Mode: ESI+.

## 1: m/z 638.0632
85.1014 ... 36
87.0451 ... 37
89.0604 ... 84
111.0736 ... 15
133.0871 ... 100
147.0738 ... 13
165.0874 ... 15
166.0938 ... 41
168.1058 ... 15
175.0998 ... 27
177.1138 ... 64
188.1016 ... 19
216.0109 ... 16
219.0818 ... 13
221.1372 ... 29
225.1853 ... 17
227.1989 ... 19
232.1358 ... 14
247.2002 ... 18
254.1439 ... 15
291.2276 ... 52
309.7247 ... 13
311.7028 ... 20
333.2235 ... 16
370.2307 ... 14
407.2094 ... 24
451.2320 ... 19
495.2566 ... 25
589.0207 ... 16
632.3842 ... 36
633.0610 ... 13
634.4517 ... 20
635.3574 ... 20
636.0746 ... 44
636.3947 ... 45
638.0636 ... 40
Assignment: Low-mass fragments fit 89.0604 C4H9O2+, 85.1014 C6H13+. Eluted at 370 s.

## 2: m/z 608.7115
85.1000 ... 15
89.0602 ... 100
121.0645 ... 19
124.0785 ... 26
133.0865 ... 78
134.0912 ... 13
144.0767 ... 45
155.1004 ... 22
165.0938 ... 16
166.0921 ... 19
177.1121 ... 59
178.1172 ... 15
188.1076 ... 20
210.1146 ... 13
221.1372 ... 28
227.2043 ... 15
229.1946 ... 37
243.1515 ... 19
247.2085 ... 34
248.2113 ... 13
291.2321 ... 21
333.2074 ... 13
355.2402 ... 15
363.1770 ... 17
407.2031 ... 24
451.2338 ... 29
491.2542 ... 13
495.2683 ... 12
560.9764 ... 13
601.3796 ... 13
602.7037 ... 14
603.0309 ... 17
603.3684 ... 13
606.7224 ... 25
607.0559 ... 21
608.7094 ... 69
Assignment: Low-mass fragments fit 133.0865 C6H13O3+, 89.0602 C4H9O2+, 85.1000 C6H13+. Eluted at 372 s.

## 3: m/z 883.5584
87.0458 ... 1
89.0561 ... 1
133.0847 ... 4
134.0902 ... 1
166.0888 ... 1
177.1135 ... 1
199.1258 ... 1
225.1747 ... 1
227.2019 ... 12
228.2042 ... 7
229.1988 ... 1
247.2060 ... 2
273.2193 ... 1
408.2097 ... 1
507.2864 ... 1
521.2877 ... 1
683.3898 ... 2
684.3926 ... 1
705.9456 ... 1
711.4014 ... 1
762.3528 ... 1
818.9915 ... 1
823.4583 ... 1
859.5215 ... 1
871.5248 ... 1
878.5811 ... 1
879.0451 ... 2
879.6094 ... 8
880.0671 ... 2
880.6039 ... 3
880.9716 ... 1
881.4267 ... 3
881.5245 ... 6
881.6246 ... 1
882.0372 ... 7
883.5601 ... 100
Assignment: Ion formula probably C42H84NaO17+. Eluted at 373 s.

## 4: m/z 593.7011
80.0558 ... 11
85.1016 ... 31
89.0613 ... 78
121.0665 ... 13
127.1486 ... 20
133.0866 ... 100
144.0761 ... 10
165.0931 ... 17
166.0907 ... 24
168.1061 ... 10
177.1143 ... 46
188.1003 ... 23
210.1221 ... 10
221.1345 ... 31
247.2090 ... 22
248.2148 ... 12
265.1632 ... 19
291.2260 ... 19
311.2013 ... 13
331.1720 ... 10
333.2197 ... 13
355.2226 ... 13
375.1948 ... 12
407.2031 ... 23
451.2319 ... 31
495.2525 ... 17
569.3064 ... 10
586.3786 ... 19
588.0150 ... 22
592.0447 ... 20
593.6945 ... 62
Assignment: Low-mass fragments fit 144.0761 C5H10N3O2+, 133.0866 C6H13O3+, 127.1486 C9H19+, 85.1016 C6H13+. Eluted at 371 s.

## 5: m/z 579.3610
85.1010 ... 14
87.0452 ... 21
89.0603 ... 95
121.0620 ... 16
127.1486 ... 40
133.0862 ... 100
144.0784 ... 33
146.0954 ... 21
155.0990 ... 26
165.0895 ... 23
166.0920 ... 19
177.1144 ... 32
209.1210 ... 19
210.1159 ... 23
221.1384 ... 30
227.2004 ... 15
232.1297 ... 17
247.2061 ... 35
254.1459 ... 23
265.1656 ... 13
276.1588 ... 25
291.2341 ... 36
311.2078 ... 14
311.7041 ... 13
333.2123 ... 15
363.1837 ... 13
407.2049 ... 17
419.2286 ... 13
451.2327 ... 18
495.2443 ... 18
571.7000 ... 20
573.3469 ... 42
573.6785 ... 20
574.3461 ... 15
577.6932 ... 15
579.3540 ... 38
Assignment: Low-mass fragments fit 146.0954 C10H12N+, 133.0862 C6H13O3+, 127.1486 C9H19+, 89.0603 C4H9O2+, 85.1010 C6H13+. Eluted at 372 s.

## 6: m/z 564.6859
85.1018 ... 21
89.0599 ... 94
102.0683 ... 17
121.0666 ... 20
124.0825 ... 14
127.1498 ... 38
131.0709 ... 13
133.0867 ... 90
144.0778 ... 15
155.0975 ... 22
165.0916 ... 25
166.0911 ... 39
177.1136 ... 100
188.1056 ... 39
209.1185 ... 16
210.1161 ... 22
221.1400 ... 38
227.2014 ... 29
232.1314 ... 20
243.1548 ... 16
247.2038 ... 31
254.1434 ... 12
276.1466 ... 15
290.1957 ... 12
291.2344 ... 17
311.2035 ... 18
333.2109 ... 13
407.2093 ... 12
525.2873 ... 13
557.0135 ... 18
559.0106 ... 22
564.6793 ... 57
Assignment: Low-mass fragments fit 165.0916 C10H13O2+, 131.0709 C6H11O3+, 89.0599 C4H9O2+, 85.1018 C6H13+. Eluted at 373 s.

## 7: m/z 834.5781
89.0596 ... 10 = C4H9O2+
133.0866 ... 10 = C6H13O3+
177.1132 ... 7
227.2015 ... 100 = C14H27O2+
228.2062 ... 15
832.5487 ... 6
833.0491 ... 5
834.5756 ... 45 = precursor
Assignment: Likely CCCCCCCCCCCC(=O)OCCOCCOCCOCCOCCOCCOCCOCCOCCOCCOCCOCCOCCOCCO or a close isomer (C40H80O16, [M+NH4]+). Likely class: Fatty Acyls. Confidence 0.76. Eluted at 373 s.
Candidates for C40H80O16 [M+NH4]+, with the chance of each: 0.76 CCCCCCCCCCCC(=O)OCCOCCOCCOCCOCCOCCOCCOCCOCCOCCOCCOCCOCCOCCO | 0.24 none of these

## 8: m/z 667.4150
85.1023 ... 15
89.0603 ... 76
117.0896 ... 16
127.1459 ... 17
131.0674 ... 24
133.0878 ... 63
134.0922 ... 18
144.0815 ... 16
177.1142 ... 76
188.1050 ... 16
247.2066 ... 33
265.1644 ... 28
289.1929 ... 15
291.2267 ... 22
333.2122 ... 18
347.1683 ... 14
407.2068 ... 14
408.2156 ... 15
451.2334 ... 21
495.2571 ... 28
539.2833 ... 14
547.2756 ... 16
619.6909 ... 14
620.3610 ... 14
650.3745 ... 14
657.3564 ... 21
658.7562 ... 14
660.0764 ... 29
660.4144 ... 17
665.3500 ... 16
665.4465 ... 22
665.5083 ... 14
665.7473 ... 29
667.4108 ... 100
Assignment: Low-mass fragments fit 144.0815 C10H10N+, 89.0603 C4H9O2+. Eluted at 370 s.

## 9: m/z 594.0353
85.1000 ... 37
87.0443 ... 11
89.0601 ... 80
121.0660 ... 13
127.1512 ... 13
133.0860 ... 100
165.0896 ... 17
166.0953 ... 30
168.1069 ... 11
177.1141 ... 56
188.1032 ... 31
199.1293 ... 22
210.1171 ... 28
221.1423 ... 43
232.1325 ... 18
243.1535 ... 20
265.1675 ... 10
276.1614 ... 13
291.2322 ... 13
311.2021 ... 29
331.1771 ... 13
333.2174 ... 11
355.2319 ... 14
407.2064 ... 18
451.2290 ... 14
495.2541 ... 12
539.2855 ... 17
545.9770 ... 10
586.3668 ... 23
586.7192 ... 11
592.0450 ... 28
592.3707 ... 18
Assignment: Low-mass fragments fit 133.0860 C6H13O3+, 89.0601 C4H9O2+, 87.0443 C4H7O2+, 85.1000 C6H13+. Eluted at 372 s.

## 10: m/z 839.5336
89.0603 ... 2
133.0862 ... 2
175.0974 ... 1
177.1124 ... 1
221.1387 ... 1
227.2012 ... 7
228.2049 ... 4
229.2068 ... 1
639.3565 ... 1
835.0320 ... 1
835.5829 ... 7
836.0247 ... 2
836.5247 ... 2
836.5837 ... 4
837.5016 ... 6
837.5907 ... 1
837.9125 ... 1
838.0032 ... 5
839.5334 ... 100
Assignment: Tentatively CCCCCCCCCCCC(=O)OCCOCCOCCOCCOCCOCCOCCOCCOCCOCCOCCOCCOCCOCCO or a related isomer (C40H80O16, [M+Na]+). Eluted at 373 s.

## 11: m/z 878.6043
89.0601 ... 9 = C4H9O2+
133.0864 ... 12 = C6H13O3+
227.2014 ... 100 = C14H27O2+
228.2056 ... 17
876.5720 ... 3
878.6064 ... 52 = precursor
Assignment: Likely CCCCCCCCCCCC(=O)OCCOCCOCCOCCOCCOCCOCCOCCOCCOCCOCCOCCOCCOCCOCCO or a close isomer (C42H84O17, [M+NH4]+). Likely class: Fatty Acyls. Confidence 0.75. Eluted at 374 s.
Candidates for C42H84O17 [M+NH4]+, with the chance of each: 0.75 CCCCCCCCCCCC(=O)OCCOCCOCCOCCOCCOCCOCCOCCOCCOCCOCCOCCOCCOCCOCCO | 0.25 none of these

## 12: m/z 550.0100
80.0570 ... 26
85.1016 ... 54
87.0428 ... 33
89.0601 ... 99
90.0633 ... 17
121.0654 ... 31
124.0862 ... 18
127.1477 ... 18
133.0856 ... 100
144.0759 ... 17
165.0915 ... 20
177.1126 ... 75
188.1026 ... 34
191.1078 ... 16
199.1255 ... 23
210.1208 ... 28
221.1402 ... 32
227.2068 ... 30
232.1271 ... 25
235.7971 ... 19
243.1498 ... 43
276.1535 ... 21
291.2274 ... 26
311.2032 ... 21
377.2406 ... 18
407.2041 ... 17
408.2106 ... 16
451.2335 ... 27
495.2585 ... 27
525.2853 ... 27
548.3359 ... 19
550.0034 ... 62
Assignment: Low-mass fragments fit 165.0915 C10H13O2+, 144.0759 C5H10N3O2+, 127.1477 C9H19+, 124.0862 C6H10N3+, 121.0654 C8H9O+, 89.0601 C4H9O2+, 85.1016 C6H13+. Eluted at 373 s.

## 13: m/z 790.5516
89.0605 ... 9 = C4H9O2+
133.0857 ... 10 = C6H13O3+
177.1124 ... 4
227.2015 ... 100 = C14H27O2+
228.2049 ... 14
773.5278 ... 5 = C38H77O15+ loss of NH3
789.0132 ... 4
790.5546 ... 49 = precursor
Assignment: Likely CCCCCCCCCCCC(=O)OCCOCCOCCOCCOCCOCCOCCOCCOCCOCCOCCOCCOCCO or a close isomer (C38H76O15, [M+NH4]+). Likely class: Fatty Acyls. Confidence 0.74. Eluted at 374 s.
Candidates for C38H76O15 [M+NH4]+, with the chance of each: 0.74 CCCCCCCCCCCC(=O)OCCOCCOCCOCCOCCOCCOCCOCCOCCOCCOCCOCCOCCO | 0.26 none of these

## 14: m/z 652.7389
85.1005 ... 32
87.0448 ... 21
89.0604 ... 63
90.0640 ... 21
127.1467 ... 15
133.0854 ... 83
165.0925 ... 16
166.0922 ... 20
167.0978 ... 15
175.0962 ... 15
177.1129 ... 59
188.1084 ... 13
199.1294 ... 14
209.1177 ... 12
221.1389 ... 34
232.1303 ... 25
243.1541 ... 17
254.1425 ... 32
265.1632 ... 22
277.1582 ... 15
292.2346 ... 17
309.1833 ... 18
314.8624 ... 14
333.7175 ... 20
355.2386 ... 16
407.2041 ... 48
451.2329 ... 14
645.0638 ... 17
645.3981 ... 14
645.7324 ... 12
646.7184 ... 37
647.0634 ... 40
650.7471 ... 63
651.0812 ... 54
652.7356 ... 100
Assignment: Low-mass fragments fit 89.0604 C4H9O2+, 87.0448 C4H7O2+, 85.1005 C6H13+. Eluted at 370 s.

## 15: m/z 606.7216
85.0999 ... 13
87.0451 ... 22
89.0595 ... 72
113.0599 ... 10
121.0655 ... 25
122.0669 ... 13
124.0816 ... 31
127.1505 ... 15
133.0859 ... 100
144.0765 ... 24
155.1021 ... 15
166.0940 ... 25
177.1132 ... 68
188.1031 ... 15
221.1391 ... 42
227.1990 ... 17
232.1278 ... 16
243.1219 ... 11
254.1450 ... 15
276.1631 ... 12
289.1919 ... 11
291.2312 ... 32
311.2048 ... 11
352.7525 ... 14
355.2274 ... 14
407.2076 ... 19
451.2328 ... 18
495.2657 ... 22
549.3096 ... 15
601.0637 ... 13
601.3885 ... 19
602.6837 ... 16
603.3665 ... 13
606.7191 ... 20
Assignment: Low-mass fragments fit 133.0859 C6H13O3+, 121.0655 C8H9O+, 113.0599 C6H9O2+, 89.0595 C4H9O2+. Eluted at 371 s.

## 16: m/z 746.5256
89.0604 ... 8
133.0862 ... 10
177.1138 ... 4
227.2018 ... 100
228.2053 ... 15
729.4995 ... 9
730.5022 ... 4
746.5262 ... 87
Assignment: The ion is C36H76NO14+. Eluted at 376 s.

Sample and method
Organism: Homo sapiens
Acquired on: maXis impact HD
Preparation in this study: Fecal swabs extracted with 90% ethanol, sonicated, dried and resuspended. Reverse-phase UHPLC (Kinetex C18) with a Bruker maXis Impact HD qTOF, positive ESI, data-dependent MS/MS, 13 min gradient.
Material: stool (fecal swab)
Extract: 90% ethanol-water
Method: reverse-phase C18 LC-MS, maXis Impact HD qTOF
Dataset: American Gut Phase 1 - Metabolomics
Keywords: human, stool, fecal, metabolome
